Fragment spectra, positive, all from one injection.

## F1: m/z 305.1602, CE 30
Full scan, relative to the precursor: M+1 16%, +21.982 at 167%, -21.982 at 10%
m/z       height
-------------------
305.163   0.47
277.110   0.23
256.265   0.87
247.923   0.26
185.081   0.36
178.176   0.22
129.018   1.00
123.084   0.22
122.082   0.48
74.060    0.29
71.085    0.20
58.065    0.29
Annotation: Tentative composition C14H25O7+. This scan alone may not settle the call. Eluted at 329 s.

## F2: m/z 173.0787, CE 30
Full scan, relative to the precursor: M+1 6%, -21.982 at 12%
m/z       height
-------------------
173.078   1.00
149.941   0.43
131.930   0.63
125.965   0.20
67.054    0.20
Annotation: Likely inorganic or metal-containing ion. This scan alone may not settle the call. Eluted at 330 s.

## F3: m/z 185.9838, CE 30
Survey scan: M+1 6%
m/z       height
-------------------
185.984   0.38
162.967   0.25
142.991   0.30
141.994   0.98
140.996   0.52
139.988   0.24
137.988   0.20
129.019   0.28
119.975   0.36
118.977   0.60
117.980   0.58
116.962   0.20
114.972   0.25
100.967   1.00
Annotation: Likely inorganic or metal-containing ion. Eluted at 330 s.

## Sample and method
Acquired on: Thermo Orbitrap Exploris 120
Sample metadata: material: sterilized milk culture; group: psychrophile; strain: isolate D73; treatment: psychrophilic isolate inoculated, 6.5 C for 10 days; method: positive ion mode; chromatography: Reversed phase; ACQUITY UPLC HSS T3 (150 x 2.1mm,1.8um)
Title: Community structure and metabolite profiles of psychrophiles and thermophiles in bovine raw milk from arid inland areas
